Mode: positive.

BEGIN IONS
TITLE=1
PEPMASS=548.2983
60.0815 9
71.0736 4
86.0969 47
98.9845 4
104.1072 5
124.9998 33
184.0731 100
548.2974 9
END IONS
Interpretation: Tentative formulas, best first: C26H47NO9P+, score 0.82; C31H43NNaO6+, score 0.12. Top candidate: [M+H]+ of C26H46NO9P. Assuming C26H47NO9P+: main product ions: 184.0731 C5H15NO4P+, 124.9998 C2H6O4P+, 104.1072 C5H14NO+, 86.0969 C5H12N+, 60.0815 C3H10N+. Collision energy 27.5.

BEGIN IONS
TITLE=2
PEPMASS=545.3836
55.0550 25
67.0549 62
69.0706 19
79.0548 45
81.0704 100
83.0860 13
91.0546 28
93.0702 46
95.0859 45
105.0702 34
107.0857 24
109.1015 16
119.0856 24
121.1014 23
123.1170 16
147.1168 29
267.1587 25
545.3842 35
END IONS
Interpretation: Ion formula probably C33H53O6+. Collision energy 27.5.
Annotated peaks: 55.0550 C4H7+; 67.0549 C5H7+; 69.0706 C5H9+; 79.0548 C6H7+; 81.0704 C6H9+; 83.0860 C6H11+; 91.0546 C7H7+; 93.0702 C7H9+; 95.0859 C7H11+; 105.0702 C8H9+; 107.0857 C8H11+; 109.1015 C8H13+; 119.0856 C9H11+; 121.1014 C9H13+; 123.1170 C9H15+; 147.1168 C11H15+; 267.1587 C15H23O4+; 545.3842 precursor

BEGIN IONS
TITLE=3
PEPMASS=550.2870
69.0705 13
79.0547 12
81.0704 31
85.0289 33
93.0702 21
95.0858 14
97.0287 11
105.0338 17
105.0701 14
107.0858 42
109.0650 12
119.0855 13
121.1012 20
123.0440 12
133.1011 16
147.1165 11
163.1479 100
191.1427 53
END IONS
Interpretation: Ion formula probably C25H44NO12+. This spectrum alone may not be enough to confirm it. Collision energy 27.5.
Annotated peaks: 69.0705 C5H9+; 79.0547 C6H7+; 81.0704 C6H9+; 85.0289 C4H5O2+; 93.0702 C7H9+; 95.0858 C7H11+; 97.0287 C5H5O2+; 105.0338 C7H5O+; 105.0701 C8H9+; 107.0858 C8H11+; 109.0650 C7H9O+; 119.0855 C9H11+; 121.1012 C9H13+; 123.0440 C7H7O2+; 133.1011 C10H13+; 147.1165 C11H15+; 163.1479 C12H19+; 191.1427 C13H19O+

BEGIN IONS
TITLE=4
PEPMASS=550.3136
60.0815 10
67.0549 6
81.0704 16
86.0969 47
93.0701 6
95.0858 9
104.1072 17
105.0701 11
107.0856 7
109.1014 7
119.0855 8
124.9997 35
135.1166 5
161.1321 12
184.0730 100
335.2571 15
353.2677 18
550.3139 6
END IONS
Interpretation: Low-mass fragments fit 161.1321 C12H17+, 135.1166 C10H15+, 119.0855 C9H11+, 109.1014 C8H13+, 107.0856 C8H11+, 105.0701 C8H9+, 104.1072 C5H14NO+, 95.0858 C7H11+, 93.0701 C7H9+, 86.0969 C5H12N+, 81.0704 C6H9+, 67.0549 C5H7+. Tentative formulas, best first: C31H45NNaO6+, score 0.13. Collision energy 27.5.

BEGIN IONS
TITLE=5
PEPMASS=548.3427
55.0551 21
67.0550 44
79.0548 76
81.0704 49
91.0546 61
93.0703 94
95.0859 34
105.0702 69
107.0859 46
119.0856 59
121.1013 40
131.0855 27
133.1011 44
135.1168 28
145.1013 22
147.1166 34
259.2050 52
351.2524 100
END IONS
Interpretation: Tentatively the lipid MGMG 18:3;O (C27H46O10, [M+NH4]+). Collision energy 27.5.
Annotated peaks: 55.0551 C4H7+; 67.0550 C5H7+; 79.0548 C6H7+; 81.0704 C6H9+; 91.0546 C7H7+; 93.0703 C7H9+; 95.0859 C7H11+; 105.0702 C8H9+; 107.0859 C8H11+; 119.0856 C9H11+; 121.1013 C9H13+; 131.0855 C10H11+; 133.1011 C10H13+; 135.1168 C10H15+; 145.1013 C11H13+; 147.1166 C11H15+; 259.2050 C18H27O+; 351.2524 C21H35O4+

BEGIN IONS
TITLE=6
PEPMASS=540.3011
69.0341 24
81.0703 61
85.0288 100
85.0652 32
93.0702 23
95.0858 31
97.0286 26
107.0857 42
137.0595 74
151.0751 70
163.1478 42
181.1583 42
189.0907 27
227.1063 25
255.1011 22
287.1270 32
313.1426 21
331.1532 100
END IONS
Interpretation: Likely formula C24H42O12 ([M+NH4]+, ion C24H46NO12+). Collision energy 27.5.
Annotated peaks: 69.0341 C4H5O+; 81.0703 C6H9+; 85.0288 C4H5O2+; 85.0652 C5H9O+; 93.0702 C7H9+; 95.0858 C7H11+; 97.0286 C5H5O2+; 107.0857 C8H11+; 137.0595 C8H9O2+; 151.0751 C9H11O2+; 163.1478 C12H19+; 181.1583 C12H21O+; 189.0907 C12H13O2+; 227.1063 C15H15O2+; 255.1011 C16H15O3+

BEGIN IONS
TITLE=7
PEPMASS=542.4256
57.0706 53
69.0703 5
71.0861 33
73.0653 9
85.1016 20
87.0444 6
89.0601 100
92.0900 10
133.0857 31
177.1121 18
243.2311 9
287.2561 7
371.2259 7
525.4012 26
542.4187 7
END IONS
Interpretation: Tentatively CCCCCCCCCCCOCCOCCOCCOCCOCCOCCOCCOCCO or a related isomer (C27H56O9, [M+NH4]+). Class: Organooxygen compounds. Collision energy 27.5.
Annotated peaks: 57.0706 C4H9+; 69.0703 C5H9+; 71.0861 C5H11+; 73.0653 C4H9O+; 85.1016 C6H13+; 87.0444 C4H7O2+; 89.0601 C4H9O2+; 133.0857 C6H13O3+; 177.1121 C8H17O4+; 525.4012 C27H57O9+ (loss of NH3)
Possible structures for C27H56O9 [M+NH4]+ (probability): CCCCCCCCCCCOCCOCCOCCOCCOCCOCCOCCOCCO (59%); something else (41%)

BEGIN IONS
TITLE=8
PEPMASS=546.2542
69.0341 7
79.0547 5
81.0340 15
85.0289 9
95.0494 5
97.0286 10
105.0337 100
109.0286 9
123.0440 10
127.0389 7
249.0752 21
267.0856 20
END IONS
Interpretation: Likely formula C25H36O12 ([M+NH4]+, ion C25H40NO12+). Collision energy 27.5.
Annotated peaks: 69.0341 C4H5O+; 79.0547 C6H7+; 81.0340 C5H5O+; 85.0289 C4H5O2+; 95.0494 C6H7O+; 97.0286 C5H5O2+; 105.0337 C7H5O+; 109.0286 C6H5O2+; 123.0440 C7H7O2+; 127.0389 C6H7O3+; 249.0752 C13H13O5+; 267.0856 C13H15O6+

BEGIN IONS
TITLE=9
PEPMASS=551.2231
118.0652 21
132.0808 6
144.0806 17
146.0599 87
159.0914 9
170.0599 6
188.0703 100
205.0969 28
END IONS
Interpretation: Low-mass fragments fit 159.0914 C10H11N2+, 144.0806 C10H10N+, 132.0808 C9H10N+, 118.0652 C8H8N+. Tentative formulas, best first: C26H35N2O11+, score 0.40. Collision energy 27.5.

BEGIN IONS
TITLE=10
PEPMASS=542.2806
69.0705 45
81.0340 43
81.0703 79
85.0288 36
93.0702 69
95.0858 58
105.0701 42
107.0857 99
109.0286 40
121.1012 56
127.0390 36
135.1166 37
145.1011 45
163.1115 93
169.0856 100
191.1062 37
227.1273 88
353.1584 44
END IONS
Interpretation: Tentative formulas, best first: C23H44NO13+, score 0.79. Top candidate: [M+NH4]+ of C23H40O13. Assuming C23H44NO13+: main product ions: 227.1273 C12H19O4+, 191.1062 C12H15O2+, 169.0856 C9H13O3+, 163.1115 C11H15O+, 145.1011 C11H13+, 135.1166 C10H15+, 127.0390 C6H7O3+, 121.1012 C9H13+, 109.0286 C6H5O2+, 107.0857 C8H11+, 105.0701 C8H9+, 95.0858 C7H11+, 93.0702 C7H9+, 85.0288 C4H5O2+, 81.0703 C6H9+, 81.0340 C5H5O+, 69.0705 C5H9+. Collision energy 27.5.

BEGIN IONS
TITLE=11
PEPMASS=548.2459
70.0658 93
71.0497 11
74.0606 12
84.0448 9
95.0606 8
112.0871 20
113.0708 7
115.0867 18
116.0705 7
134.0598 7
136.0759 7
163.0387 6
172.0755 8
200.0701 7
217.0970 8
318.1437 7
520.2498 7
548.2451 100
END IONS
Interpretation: Low-mass fragments fit 136.0759 C8H10NO+, 116.0705 C5H10NO2+, 115.0867 C5H11N2O+, 113.0708 C5H9N2O+, 112.0871 C5H10N3+, 95.0606 C5H7N2+, 84.0448 C4H6NO+, 74.0606 C3H8NO+, 71.0497 C4H7O+, 70.0658 C4H8N+. Tentative formulas, best first: C24H42N3O7S2+, score 0.33; C23H38N3O12+, score 0.20. Collision energy 27.5.

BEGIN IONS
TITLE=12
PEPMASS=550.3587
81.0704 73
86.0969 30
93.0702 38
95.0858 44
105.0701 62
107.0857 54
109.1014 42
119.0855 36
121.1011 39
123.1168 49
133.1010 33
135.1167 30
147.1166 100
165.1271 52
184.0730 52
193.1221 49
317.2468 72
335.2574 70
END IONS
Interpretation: Low-mass fragments fit 147.1166 C11H15+, 135.1167 C10H15+, 133.1010 C10H13+, 123.1168 C9H15+, 121.1011 C9H13+, 119.0855 C9H11+, 109.1014 C8H13+, 107.0857 C8H11+, 105.0701 C8H9+, 95.0858 C7H11+, 93.0702 C7H9+, 86.0969 C5H12N+, 81.0704 C6H9+. Collision energy 27.5.

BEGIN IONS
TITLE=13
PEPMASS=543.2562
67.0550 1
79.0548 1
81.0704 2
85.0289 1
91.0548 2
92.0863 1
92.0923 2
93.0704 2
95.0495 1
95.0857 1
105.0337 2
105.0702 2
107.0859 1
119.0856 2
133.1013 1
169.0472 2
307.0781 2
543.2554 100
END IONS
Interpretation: Ion formula probably C28H40NaO9+. Collision energy 27.5.
Annotated peaks: 67.0550 C5H7+; 79.0548 C6H7+; 81.0704 C6H9+; 85.0289 C4H5O2+; 91.0548 C7H7+; 93.0704 C7H9+; 95.0495 C6H7O+; 95.0857 C7H11+; 105.0337 C7H5O+; 105.0702 C8H9+; 107.0859 C8H11+; 119.0856 C9H11+; 133.1013 C10H13+; 169.0472 C6H10NaO4+; 307.0781 C13H16NaO7+; 543.2554 precursor

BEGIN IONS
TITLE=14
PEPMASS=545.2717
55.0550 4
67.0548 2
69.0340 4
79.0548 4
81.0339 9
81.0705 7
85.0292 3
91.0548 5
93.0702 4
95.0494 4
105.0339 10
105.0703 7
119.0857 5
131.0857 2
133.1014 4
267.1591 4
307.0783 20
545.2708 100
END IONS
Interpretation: Ion formula probably C28H42NaO9+. Collision energy 27.5.
Annotated peaks: 55.0550 C4H7+; 67.0548 C5H7+; 69.0340 C4H5O+; 79.0548 C6H7+; 81.0339 C5H5O+; 81.0705 C6H9+; 85.0292 C4H5O2+; 91.0548 C7H7+; 93.0702 C7H9+; 95.0494 C6H7O+; 105.0339 C7H5O+; 105.0703 C8H9+; 119.0857 C9H11+; 131.0857 C10H11+; 133.1014 C10H13+; 267.1591 C15H23O4+; 307.0783 C13H16NaO7+; 545.2708 precursor

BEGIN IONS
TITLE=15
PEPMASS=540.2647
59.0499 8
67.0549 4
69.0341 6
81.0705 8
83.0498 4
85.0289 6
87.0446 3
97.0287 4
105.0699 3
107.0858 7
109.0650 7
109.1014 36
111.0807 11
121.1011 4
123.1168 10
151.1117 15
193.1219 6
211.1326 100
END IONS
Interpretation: Ion formula probably C23H42NO13+. Collision energy 27.5.
Annotated peaks: 59.0499 C3H7O+; 69.0341 C4H5O+; 81.0705 C6H9+; 85.0289 C4H5O2+; 97.0287 C5H5O2+; 107.0858 C8H11+; 109.0650 C7H9O+; 109.1014 C8H13+; 111.0807 C7H11O+; 123.1168 C9H15+; 151.1117 C10H15O+; 193.1219 C12H17O2+; 211.1326 C12H19O3+

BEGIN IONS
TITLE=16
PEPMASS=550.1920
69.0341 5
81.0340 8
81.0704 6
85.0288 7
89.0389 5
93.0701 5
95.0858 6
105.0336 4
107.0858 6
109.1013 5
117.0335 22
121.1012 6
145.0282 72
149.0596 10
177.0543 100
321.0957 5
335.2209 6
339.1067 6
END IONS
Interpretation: Tentatively COc1cc(C=CC(=O)OC2C(O)C(O)C(OC(=O)C=Cc3ccc(O)c(OC)c3)C(O)C2O)ccc1O or a related isomer (C26H28O12, [M+NH4]+). Collision energy 27.5.
Annotated peaks: 69.0341 C4H5O+; 81.0340 C5H5O+; 81.0704 C6H9+; 85.0288 C4H5O2+; 89.0389 C7H5+; 93.0701 C7H9+; 95.0858 C7H11+; 105.0336 C7H5O+; 107.0858 C8H11+; 109.1013 C8H13+; 117.0335 C8H5O+; 121.1012 C9H13+; 145.0282 C9H5O2+; 149.0596 C9H9O2+; 177.0543 C10H9O3+; 339.1067 C16H19O8+

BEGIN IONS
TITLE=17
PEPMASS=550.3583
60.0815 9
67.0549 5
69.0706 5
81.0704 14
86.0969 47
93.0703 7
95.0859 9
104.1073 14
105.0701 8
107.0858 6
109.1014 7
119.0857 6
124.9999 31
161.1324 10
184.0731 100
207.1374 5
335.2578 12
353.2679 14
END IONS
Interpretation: Low-mass fragments fit 161.1324 C12H17+, 119.0857 C9H11+, 109.1014 C8H13+, 107.0858 C8H11+, 105.0701 C8H9+, 104.1073 C5H14NO+, 95.0859 C7H11+, 93.0703 C7H9+, 86.0969 C5H12N+, 81.0704 C6H9+, 69.0706 C5H9+, 60.0815 C3H10N+. Collision energy 27.5.

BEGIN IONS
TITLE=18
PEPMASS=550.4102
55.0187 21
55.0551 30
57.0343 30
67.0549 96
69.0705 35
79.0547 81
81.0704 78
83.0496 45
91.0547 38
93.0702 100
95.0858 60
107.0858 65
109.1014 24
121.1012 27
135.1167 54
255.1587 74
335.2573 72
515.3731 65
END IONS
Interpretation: Ion formula probably C32H56NO6+. Collision energy 27.5.
Annotated peaks: 55.0187 C3H3O+; 55.0551 C4H7+; 57.0343 C3H5O+; 67.0549 C5H7+; 69.0705 C5H9+; 79.0547 C6H7+; 81.0704 C6H9+; 83.0496 C5H7O+; 91.0547 C7H7+; 93.0702 C7H9+; 95.0858 C7H11+; 107.0858 C8H11+; 109.1014 C8H13+; 121.1012 C9H13+; 135.1167 C10H15+; 255.1587 C14H23O4+; 335.2573 C21H35O3+; 515.3731 C32H51O5+ (loss of H2O + NH3)

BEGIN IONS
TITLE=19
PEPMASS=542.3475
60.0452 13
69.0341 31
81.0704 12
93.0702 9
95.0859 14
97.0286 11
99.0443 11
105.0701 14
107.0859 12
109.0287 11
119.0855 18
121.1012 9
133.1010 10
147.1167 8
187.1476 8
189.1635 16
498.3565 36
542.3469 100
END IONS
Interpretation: Ion formula probably C32H48NO6+. Collision energy 27.5.
Annotated peaks: 60.0452 C2H6NO+; 69.0341 C4H5O+; 81.0704 C6H9+; 93.0702 C7H9+; 95.0859 C7H11+; 97.0286 C5H5O2+; 99.0443 C5H7O2+; 105.0701 C8H9+; 107.0859 C8H11+; 109.0287 C6H5O2+; 119.0855 C9H11+; 121.1012 C9H13+; 133.1010 C10H13+; 147.1167 C11H15+; 187.1476 C14H19+; 189.1635 C14H21+; 498.3565 C31H48NO4+ (loss of CO2); 542.3469 precursor

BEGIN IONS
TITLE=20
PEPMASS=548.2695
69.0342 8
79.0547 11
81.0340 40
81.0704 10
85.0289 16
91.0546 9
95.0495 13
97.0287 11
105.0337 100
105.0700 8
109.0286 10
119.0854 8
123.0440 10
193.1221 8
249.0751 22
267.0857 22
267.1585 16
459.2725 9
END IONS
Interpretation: Ion formula probably C25H42NO12+. Collision energy 27.5.
Annotated peaks: 69.0342 C4H5O+; 79.0547 C6H7+; 81.0340 C5H5O+; 81.0704 C6H9+; 85.0289 C4H5O2+; 91.0546 C7H7+; 95.0495 C6H7O+; 97.0287 C5H5O2+; 105.0337 C7H5O+; 105.0700 C8H9+; 109.0286 C6H5O2+; 119.0854 C9H11+; 123.0440 C7H7O2+; 193.1221 C12H17O2+; 249.0751 C13H13O5+; 267.0857 C13H15O6+; 267.1585 C15H23O4+

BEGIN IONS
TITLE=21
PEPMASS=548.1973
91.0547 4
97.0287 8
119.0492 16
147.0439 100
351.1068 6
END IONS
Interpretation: Tentatively CC(=O)OC1C(OC2(CO)OC(CO)C(O)C2OC(=O)C=Cc2ccc(O)cc2)OC(CO)C(O)C1O or a related isomer (C23H30O14, [M+NH4]+). Collision energy 27.5.
Annotated peaks: 91.0547 C7H7+; 97.0287 C5H5O2+; 119.0492 C8H7O+; 147.0439 C9H7O2+; 351.1068 C17H19O8+
Possible structures for C23H30O14 [M+NH4]+ (probability): CC(=O)OC1C(OC2(CO)OC(CO)C(O)C2OC(=O)C=Cc2ccc(O)cc2)OC(CO)C(O)C1O (13%); something else (87%)

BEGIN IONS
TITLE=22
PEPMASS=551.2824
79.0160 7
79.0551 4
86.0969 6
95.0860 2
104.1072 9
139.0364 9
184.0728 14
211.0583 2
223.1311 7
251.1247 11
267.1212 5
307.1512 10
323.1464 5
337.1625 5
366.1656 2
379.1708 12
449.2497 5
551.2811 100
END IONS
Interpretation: Low-mass fragments fit 104.1072 C5H14NO+, 95.0860 C7H11+, 86.0969 C5H12N+. Collision energy 27.5.

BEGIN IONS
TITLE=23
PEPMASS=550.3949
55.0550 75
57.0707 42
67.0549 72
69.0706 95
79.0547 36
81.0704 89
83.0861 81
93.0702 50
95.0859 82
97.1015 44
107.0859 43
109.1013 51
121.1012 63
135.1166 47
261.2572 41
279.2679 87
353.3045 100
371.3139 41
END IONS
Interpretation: Tentative formulas, best first: C28H56NO9+, score 0.70. Assuming C28H56NO9+: main product ions: 353.3045 C22H41O3+, 279.2679 C19H35O+, 261.2572 C19H33+, 135.1166 C10H15+, 121.1012 C9H13+, 109.1013 C8H13+, 107.0859 C8H11+, 97.1015 C7H13+, 95.0859 C7H11+, 93.0702 C7H9+, 83.0861 C6H11+, 81.0704 C6H9+, 79.0547 C6H7+, 69.0706 C5H9+, 67.0549 C5H7+, 57.0707 C4H9+, 55.0550 C4H7+. Collision energy 27.5.

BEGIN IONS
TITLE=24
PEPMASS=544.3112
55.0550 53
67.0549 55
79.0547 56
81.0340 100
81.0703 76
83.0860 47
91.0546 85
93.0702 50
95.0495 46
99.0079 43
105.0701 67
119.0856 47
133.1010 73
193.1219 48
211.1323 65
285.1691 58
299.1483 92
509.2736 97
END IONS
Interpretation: Ion formula probably C27H46NO10+. Collision energy 27.5.
Annotated peaks: 55.0550 C4H7+; 67.0549 C5H7+; 79.0547 C6H7+; 81.0340 C5H5O+; 81.0703 C6H9+; 83.0860 C6H11+; 91.0546 C7H7+; 93.0702 C7H9+; 95.0495 C6H7O+; 99.0079 C4H3O3+; 105.0701 C8H9+; 119.0856 C9H11+; 133.1010 C10H13+; 193.1219 C12H17O2+; 211.1323 C12H19O3+; 285.1691 C15H25O5+; 299.1483 C15H23O6+; 509.2736 C27H41O9+ (loss of H2O + NH3)

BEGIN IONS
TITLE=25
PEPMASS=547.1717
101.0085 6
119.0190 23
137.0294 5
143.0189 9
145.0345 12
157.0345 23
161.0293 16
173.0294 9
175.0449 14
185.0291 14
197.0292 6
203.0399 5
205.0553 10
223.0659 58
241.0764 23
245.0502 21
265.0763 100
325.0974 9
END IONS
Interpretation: Precursor loses C12H20O10 to 223.0659. Tentative formulas, best first: C24H32N2NaO9S+, score 0.13. Collision energy 27.5.

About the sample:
Organism listed for the study: Prunus persica
Instrument: Q Exactive
Study: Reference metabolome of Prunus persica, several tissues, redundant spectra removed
